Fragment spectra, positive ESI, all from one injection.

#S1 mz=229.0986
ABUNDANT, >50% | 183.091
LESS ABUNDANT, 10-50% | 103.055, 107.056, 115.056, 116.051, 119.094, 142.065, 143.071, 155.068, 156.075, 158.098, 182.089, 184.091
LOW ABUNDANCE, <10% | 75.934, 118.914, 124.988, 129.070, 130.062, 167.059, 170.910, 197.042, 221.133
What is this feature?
Ion formula C13H13N2O2+; adduct and structure open. A better scan would help confirm this. RT 3.2 min.

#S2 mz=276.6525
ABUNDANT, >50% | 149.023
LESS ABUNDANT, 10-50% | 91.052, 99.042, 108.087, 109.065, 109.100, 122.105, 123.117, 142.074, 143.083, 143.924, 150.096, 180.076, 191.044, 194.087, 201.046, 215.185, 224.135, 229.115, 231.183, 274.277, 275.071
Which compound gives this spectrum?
No confident formula. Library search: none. RT 6.8 min.

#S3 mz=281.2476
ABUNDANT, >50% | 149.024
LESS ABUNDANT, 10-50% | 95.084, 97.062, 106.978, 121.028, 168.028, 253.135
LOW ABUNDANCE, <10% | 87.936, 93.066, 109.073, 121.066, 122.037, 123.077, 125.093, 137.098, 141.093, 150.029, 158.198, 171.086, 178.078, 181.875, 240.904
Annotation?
Best ion formula, uncertain: C18H33O2+. Much of the strong signal is not assigned to this ion. RT 7.2 min.

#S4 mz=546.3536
ABUNDANT, >50% | 487.282 [C23H45NaO7P+ loss of C3H9N]
LESS ABUNDANT, 10-50% | 104.104, 121.063 [C6H10NaO+], 146.981 [C2H5NaO4P+], 266.144, 291.234 [C19H31O2+], 301.136, 302.146 [C12H26NNaO4P+], 488.287, 546.350 [C26H54NNaO7P+ (precursor)]
LOW ABUNDANCE, <10% | 119.086 [C9H11+], 136.085, 140.067 [C5H11NNaO2+], 209.116 [C12H17O3+], 222.148 [C13H20NO2+], 255.194, 290.189, 297.165, 303.151, 341.307, 368.029, 489.276
What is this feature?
Probably LPC 18:0 or its isomer PC O-18:0, C26H54NO7P, as [M+Na]+. RT 7.5 min.

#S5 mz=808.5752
ABUNDANT, >50% | 184.073 [C5H15NO4P+]
LESS ABUNDANT, 10-50% | 185.076, 620.873, 691.474 [C40H68O7P+], 808.582
LOW ABUNDANCE, <10% | 80.905, 86.094, 97.062, 141.128 [C9H17O+], 164.013, 233.134, 304.228 [C19H30NO2+], 321.230, 337.277, 339.291, 376.189, 395.255, 431.236, 496.396 [C29H54NO5+], 513.118, 612.392, 790.557 [C42H81NO10P+ loss of H2O]
Best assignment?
Best ion formula, uncertain: C42H83NO11P+. A better scan would help confirm this. RT 7.8 min.
Possible structures (probability): CCCCCCCCCCCCCCCC(=O)OCC(COP(=O)([O-])OCC[N+](C)(C)C)OC(=O)CCCCCCCC1OOC(CCCCCCCC)O1 as [M+H]+: 24% | CCCCCCCCCCCCCCCC(=O)OCC(COP(=O)(O)OCC[N+](C)(C)C)OC(=O)CCCCCCCC1OOOC1CCCCCCCC as [M]+: 6% | other: 70%

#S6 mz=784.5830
ABUNDANT, >50% | 184.075 [C12H10NO+]
LESS ABUNDANT, 10-50% | 146.983 [C4H4O4P+], 186.080, 350.275, 645.615 [C43H81O3+], 781.558, 784.576
LOW ABUNDANCE, <10% | 86.098, 97.099, 98.989, 100.036, 161.061, 208.003, 268.130 [C10H23NO5P+], 279.078, 304.259, 339.293, 341.304 [C21H41O3+], 484.243, 598.477 [C31H69NO7P+], 623.903, 782.569
Identity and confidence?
Probably PC 36:3, C44H82NO8P, as [M+H]+. RT 7.9 min.

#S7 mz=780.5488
ABUNDANT, >50% | 184.074 [C5H15NO4P+]
LESS ABUNDANT, 10-50% | 142.952 [C4O4P+], 146.982, 160.116, 192.084, 264.266 [C18H34N+], 274.086 [C18H12NO2+], 321.295, 339.298, 347.318 [C23H41NO+•], 350.271 [C21H36NO3+], 374.271 [C23H36NO3+], 382.196 [C16H33NO7P+], 395.274 [C30H35+], 410.109, 437.292, 449.319 [C27H46O3P+], 524.313 [C28H47NO6P+], 597.474, 721.477 [C41H70O8P+ loss of C3H9N], 751.796, 780.555 [C44H79NO8P+ (precursor)]
Best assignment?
A weak lead: PC 36:5, C44H78NO8P, [M+H]+. A better scan would help confirm this. RT 8.0 min.

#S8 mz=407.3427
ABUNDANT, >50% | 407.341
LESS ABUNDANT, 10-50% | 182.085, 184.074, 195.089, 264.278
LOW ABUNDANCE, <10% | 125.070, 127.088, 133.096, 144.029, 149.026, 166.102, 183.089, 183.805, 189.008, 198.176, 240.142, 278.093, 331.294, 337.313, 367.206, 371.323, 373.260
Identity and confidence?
Neutral losses: 2 H2O to 371.323. Small ions: 133.096 C5H13N2O2+. No confident formula. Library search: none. RT 8.7 min.

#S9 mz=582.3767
ABUNDANT, >50% | 397.367 [C25H49O3+]
LESS ABUNDANT, 10-50% | 85.103, 88.038 [C3H6NO2+], 107.087, 123.115, 132.046, 149.111, 155.010 [C3H8O5P+], 173.021 [C3H10O6P+], 184.070, 184.094, 202.037 [C8H11O4P+•], 256.132, 272.929, 286.314, 301.142, 308.365, 397.440 [C27H57O+], 398.375, 410.359, 482.543, 580.362
What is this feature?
Best ion formula, uncertain: C28H57NO9P+. Class: Glycerophospholipids. RT 8.9 min.

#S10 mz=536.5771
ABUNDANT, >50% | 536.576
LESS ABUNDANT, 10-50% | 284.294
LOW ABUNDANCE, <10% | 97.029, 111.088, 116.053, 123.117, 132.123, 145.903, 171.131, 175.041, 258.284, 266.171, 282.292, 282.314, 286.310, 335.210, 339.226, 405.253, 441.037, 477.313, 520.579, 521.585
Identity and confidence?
Best ion formula, uncertain: C36H74NO+. RT 9.1 min.

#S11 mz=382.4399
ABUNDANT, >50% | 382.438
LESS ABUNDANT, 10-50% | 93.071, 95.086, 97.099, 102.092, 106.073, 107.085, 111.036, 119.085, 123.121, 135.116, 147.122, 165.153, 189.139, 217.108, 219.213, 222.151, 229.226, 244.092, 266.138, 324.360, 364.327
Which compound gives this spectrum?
Best ion formula, uncertain: C26H56N+. A better scan would help confirm this. Much of the strong signal is not assigned to this ion. RT 9.7 min.

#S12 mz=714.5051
ABUNDANT, >50% | 184.074 [C5H15NO4P+]
LESS ABUNDANT, 10-50% | 86.113, 132.107, 185.075, 317.245 [C21H33O2+], 403.322 [C26H43O3+], 573.486 [C37H65O4+], 574.492 [C33H69NO4P+], 575.503 [C37H67O4+], 576.506, 577.518 [C37H69O4+], 666.485 [C38H69NO6P+ loss of CH4O2], 667.467 [C38H68O7P+ loss of CH5NO]
LOW ABUNDANCE, <10% | 83.087, 93.071 [C7H9+], 111.121, 123.117 [C9H15+], 138.093, 287.317, 313.269, 387.351, 455.335
Annotation?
Best ion formula, uncertain: C39H73NO8P+. Class: Glycerophospholipids. RT 9.7 min.

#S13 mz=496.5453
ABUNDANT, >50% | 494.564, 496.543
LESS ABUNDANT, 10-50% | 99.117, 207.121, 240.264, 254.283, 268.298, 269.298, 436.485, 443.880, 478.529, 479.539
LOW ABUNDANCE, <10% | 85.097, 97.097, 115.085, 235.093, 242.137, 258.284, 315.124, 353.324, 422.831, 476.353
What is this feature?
Small ions: 99.117 C7H15+. No confident formula. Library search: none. RT 9.8 min.

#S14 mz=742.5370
ABUNDANT, >50% | 184.075 [C12H10NO+], 601.520 [C39H69O4+]
LESS ABUNDANT, 10-50% | 313.271 [C19H37O3+], 599.503 [C39H67O4+], 600.504, 602.524, 603.529, 604.531 [C38H70NO4+]
LOW ABUNDANCE, <10% | 82.061, 111.134, 123.122, 146.102, 164.011 [C4H7NO4P+], 191.132, 221.113, 257.276, 265.245, 311.269, 336.179 [C18H26NO5+], 576.546, 600.554 [C36H74NO5+], 697.479 [C39H70O8P+ loss of C2H7N]
What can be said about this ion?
Best ion formula, uncertain: C41H77NO8P+. Class: Glycerophospholipids. RT 10.0 min.

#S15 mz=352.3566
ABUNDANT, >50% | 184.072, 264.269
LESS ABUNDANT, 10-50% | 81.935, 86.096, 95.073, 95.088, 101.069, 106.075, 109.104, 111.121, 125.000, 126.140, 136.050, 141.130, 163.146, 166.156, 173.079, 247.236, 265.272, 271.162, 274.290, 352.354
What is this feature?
Small ions: 86.096 C5H12N+. No confident formula. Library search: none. RT 10.1 min.

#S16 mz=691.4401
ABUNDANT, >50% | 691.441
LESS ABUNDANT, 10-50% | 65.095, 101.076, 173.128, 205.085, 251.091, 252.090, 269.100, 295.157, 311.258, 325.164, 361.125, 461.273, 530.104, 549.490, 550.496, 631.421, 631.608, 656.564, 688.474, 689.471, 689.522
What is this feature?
Neutral losses: C2H4O2 to 631.421. No confident formula. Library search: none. RT 10.3 min.

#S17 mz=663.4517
ABUNDANT, >50% | 495.262 [C30H40O4P+], 551.324 [C34H48O4P+]
LESS ABUNDANT, 10-50% | 262.145, 439.203 [C26H32O4P+], 495.322, 496.270 [C30H41O4P+•], 552.327, 607.391 [C38H56O4P+ loss of C4H8], 608.397 [C38H57O4P+•], 663.450 [C42H64O4P+ (precursor)]
LOW ABUNDANCE, <10% | 135.080 [C9H11O+], 163.108, 172.055, 325.179, 440.211, 448.368, 463.354, 496.546, 497.530, 518.416, 661.434, 661.507
What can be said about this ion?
[M+H]+ of C42H63O4P; a weak lead is Tris(2,4-di-tert-butylphenyl)phosphate, CC(C)(C)c1ccc(OP(=O)(Oc2ccc(C(C)(C)C)cc2C(C)(C)C)Oc2ccc(C(C)(C)C)cc2C(C)(C)C)c(C(C)(C)C)c1 or something close to it. Class: Organic phosphoric acids and derivatives. RT 10.4 min.
Possible structures for C42H63O4P [M+H]+ (probability): Tris(2,4-di-tert-butylphenyl)phosphate, CC(C)(C)c1ccc(OP(=O)(Oc2ccc(C(C)(C)C)cc2C(C)(C)C)Oc2ccc(C(C)(C)C)cc2C(C)(C)C)c(C(C)(C)C)c1: 43% | other: 57%

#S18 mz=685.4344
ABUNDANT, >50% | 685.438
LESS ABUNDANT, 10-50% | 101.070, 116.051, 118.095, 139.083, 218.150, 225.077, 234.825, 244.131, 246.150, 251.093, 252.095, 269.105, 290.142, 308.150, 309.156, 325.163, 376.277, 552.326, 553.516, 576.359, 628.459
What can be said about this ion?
Ion formula C42H63NaO4P+; adduct and structure open. Another ion of the same compound would help confirm this. RT 10.4 min.

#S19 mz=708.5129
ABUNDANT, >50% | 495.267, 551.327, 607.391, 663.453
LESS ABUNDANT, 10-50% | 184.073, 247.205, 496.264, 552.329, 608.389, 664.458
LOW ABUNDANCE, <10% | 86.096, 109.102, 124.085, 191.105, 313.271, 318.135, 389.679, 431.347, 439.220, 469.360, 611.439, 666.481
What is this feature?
Neutral losses: C2H7N to 663.453. Small ions: 109.102 C8H13+, 86.096 C5H12N+. No confident formula. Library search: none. RT 10.4 min.

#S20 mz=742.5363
ABUNDANT, >50% | 601.514, 603.532 [C39H71O4+]
LESS ABUNDANT, 10-50% | 80.051, 82.906, 87.051, 123.120, 135.115, 148.985, 164.005, 184.073 [C5H15NO4P+], 189.167, 239.262, 271.103, 306.276, 407.256, 551.323, 577.513, 599.495, 602.516, 604.535, 663.475 [C39H68O6P+ loss of C2H9NO2], 740.518
Best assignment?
Best ion formula, uncertain: C41H77NO8P+. Class: Glycerophospholipids. RT 10.6 min.

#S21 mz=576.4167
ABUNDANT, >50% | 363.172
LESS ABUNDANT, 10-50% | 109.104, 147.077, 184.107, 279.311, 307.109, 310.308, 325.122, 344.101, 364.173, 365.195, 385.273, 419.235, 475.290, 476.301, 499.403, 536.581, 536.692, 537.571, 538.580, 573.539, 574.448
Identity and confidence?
No confident formula. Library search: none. RT 10.7 min.

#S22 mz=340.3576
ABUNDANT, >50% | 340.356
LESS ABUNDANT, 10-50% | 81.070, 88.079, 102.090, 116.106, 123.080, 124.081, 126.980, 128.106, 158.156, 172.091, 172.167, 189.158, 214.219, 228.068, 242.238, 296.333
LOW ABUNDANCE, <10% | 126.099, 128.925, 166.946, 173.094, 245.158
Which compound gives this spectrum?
Best ion formula, uncertain: C22H46NO+. A better scan would help confirm this. RT 10.7 min.

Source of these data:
MS platform: maXis
Run details: run type: medium control
Title: Bicarbonate and Pseudomonas 3D
